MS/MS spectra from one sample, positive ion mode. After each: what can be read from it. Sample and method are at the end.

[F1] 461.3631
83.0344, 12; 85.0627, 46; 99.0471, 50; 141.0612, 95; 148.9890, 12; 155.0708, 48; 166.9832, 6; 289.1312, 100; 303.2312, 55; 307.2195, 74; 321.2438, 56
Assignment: Ion formula probably C29H49O4+. This ion alone may not settle the call. Some main peaks are unassigned, so the spectrum may be mixed. Observed at 47.6 min.

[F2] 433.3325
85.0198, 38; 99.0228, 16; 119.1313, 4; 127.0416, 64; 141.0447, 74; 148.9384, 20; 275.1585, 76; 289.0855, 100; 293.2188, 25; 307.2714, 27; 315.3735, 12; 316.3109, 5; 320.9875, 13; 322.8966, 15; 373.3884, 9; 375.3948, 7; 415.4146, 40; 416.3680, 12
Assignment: Ion formula probably C27H45O4+. This scan alone may not settle the call. Some main peaks are unassigned, so the spectrum may be mixed. Observed at 47.9 min.

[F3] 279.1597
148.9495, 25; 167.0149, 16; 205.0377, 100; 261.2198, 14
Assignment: Composition C16H23O4+; not identified further. This scan alone may not settle the call. Some main peaks are unassigned, so the spectrum may be mixed. Observed at 48.0 min.

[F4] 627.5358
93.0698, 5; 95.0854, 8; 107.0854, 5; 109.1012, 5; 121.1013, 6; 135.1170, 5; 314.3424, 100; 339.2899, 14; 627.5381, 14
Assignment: Ion formula probably C41H71O4+. Some main peaks are unassigned, so the spectrum may be mixed. Observed at 48.0 min.

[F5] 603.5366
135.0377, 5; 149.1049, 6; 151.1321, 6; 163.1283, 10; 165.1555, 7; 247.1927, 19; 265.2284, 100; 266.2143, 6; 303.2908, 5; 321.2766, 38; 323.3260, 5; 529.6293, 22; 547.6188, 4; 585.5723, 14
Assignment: Composition C39H71O4+; not identified further. This scan alone may not settle the call. Some main peaks are unassigned, so the spectrum may be mixed. Observed at 48.1 min.

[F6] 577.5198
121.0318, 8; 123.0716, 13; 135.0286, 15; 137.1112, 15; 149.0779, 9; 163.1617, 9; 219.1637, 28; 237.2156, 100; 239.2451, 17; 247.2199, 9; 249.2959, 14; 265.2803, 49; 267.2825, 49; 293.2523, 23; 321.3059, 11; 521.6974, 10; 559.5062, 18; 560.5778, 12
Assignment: Composition C37H69O4+; not identified further. This scan alone may not settle the call. Some main peaks are unassigned, so the spectrum may be mixed. Observed at 48.2 min.

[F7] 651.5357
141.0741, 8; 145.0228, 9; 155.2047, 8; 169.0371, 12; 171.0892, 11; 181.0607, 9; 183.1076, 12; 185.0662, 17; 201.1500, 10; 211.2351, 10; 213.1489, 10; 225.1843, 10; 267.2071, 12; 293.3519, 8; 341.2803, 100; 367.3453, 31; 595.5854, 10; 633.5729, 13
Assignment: Composition C43H71O4+; not identified further. This scan alone may not settle the call. Some main peaks are unassigned, so the spectrum may be mixed. Observed at 48.2 min.

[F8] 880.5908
286.9803, 100 = C6H8O11P+; 435.3840, 4 = C28H51O3+; 556.6435, 7; 597.3593, 10; 783.0488, 5; 793.6899, 38; 794.6926, 9; 822.7327, 7; 862.8333, 9; 863.7455, 16
Assignment: A weak lead: PI 36:2, C45H83O13P, [M+NH4]+. This ion alone may not settle the call. (p = 0.66). Observed at 48.3 min.

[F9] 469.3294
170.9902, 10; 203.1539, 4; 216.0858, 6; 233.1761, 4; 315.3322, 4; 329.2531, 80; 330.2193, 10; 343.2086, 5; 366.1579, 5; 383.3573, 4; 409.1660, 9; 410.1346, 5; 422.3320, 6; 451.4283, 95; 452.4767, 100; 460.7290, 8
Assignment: Ion formula probably C28H46NaO4+. This ion alone may not settle the call. Observed at 48.5 min.

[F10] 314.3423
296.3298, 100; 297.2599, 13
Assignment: Ion formula probably C20H44NO+. Observed at 48.5 min.

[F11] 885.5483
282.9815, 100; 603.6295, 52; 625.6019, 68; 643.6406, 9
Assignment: Ion formula probably C45H83NaO13P+. This scan alone may not settle the call. Observed at 48.5 min.

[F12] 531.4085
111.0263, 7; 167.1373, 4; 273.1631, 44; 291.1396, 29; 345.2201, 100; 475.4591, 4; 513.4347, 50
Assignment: Ion formula probably C30H59O5S+. This scan alone may not settle the call. Some main peaks are unassigned, so the spectrum may be mixed. Observed at 48.6 min.

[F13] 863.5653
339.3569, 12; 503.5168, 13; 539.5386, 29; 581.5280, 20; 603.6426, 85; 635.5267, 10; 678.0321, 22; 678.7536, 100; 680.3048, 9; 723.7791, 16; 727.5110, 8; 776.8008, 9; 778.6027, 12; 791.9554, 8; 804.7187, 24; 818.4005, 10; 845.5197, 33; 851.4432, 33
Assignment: Ion formula probably C45H84O13P+. This ion alone may not settle the call. Some main peaks are unassigned, so the spectrum may be mixed. Observed at 48.7 min.

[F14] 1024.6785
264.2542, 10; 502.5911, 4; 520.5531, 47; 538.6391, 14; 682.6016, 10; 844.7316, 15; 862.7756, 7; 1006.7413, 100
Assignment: Ion formula probably C52H98NO18+. This scan alone may not settle the call. Some main peaks are unassigned, so the spectrum may be mixed. Observed at 48.8 min.

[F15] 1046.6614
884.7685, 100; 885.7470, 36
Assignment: Ion formula probably C52H97NNaO18+. This ion alone may not settle the call. Observed at 48.8 min.

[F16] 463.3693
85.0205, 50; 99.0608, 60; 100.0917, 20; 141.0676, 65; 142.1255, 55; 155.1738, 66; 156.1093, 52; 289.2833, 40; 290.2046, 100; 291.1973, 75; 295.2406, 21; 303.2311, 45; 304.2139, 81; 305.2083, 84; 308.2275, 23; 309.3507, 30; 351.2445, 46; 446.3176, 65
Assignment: Ion formula probably C31H47N2O+. Some main peaks are unassigned, so the spectrum may be mixed. Observed at 48.8 min.

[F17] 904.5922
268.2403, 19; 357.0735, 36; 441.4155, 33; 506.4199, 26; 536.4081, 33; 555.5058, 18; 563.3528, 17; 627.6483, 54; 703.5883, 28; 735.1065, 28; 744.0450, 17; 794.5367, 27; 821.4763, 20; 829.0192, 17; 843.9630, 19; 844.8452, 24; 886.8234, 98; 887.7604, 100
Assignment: Ion formula probably C47H87NO13P+. Observed at 48.9 min.

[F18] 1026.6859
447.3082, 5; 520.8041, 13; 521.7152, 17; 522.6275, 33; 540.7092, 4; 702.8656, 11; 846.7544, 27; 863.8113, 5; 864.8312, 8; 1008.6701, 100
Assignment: Ion formula probably C52H98NO18+. The selected precursor is its M+2 isotope peak. Observed at 49.0 min.

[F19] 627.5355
91.0541, 17 = C7H7+; 93.0698, 13 = C7H9+; 95.0854, 31 = C7H11+; 97.1011, 10 = C7H13+; 105.0699, 17 = C8H9+; 107.0856, 8 = C8H11+; 109.1013, 19 = C8H13+; 117.0700, 8 = C9H9+; 119.0857, 25 = C9H11+; 121.1013, 10 = C9H13+; 123.1171, 10 = C9H15+; 131.0858, 8 = C10H11+; 133.1014, 18 = C10H13+; 147.1171, 8 = C11H15+; 203.1799, 20 = C15H23+; 341.3057, 100 = C21H41O3+; 395.3160, 10 = C24H43O4+; 627.5356, 41 = precursor
Assignment: Ion formula probably C41H71O4+. Observed at 49.0 min.

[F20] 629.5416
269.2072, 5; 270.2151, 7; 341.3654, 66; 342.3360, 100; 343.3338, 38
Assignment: Ion formula probably C41H71O4+. The selected precursor is its M+2 isotope peak. Observed at 49.0 min.

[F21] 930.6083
268.9838, 5 = C10H6O7P+; 286.9814, 100; 469.4999, 11 = C31H65O2+; 470.5202, 15; 483.4088, 16 = C32H53NO2+•; 484.4981, 13; 647.3975, 4; 667.7494, 9; 769.5916, 4 = C48H82O5P+ (loss of CH7NO8); 913.7676, 5
Assignment: A weak lead: PI 40:5, C49H85O13P, [M+NH4]+. (p = 0.58). Observed at 49.5 min.

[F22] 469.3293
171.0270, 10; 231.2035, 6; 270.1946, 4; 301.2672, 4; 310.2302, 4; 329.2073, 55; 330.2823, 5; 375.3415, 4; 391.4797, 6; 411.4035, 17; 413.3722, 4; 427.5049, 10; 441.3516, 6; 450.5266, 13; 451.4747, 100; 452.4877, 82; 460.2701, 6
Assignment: Ion formula probably C28H46NaO4+. This ion alone may not settle the call. Observed at 49.6 min.

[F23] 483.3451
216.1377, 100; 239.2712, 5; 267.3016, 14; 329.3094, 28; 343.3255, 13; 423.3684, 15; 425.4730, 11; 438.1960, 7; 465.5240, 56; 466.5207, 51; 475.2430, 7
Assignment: Composition C29H48NaO4+; not identified further. This ion alone may not settle the call. Observed at 49.7 min.

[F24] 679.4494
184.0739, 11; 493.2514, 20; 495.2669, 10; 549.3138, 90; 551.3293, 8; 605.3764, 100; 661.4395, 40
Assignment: Precursor loses H2O to 661.4395. Candidate ion formulas, none certain: C42H64O5P+ 0.45; C32H63N4O11+ 0.16. Observed at 49.7 min.

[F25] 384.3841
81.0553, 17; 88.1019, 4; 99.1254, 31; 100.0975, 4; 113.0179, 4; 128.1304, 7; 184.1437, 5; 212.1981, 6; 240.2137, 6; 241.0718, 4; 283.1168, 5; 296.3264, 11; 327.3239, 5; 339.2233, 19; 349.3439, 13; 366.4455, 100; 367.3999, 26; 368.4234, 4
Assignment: Ion formula probably C24H50NO2+. Some main peaks are unassigned, so the spectrum may be mixed. Observed at 49.8 min.

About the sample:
Organism: Homo sapiens
Instrument: LTQ Orbitrap Velos
Preparation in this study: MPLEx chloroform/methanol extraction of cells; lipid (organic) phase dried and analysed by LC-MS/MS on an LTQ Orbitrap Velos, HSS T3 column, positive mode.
Time: 12 h
Treatment: icMERS-CoV infection
Method: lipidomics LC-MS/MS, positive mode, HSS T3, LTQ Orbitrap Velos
Material: primary lung fibroblasts
Dataset: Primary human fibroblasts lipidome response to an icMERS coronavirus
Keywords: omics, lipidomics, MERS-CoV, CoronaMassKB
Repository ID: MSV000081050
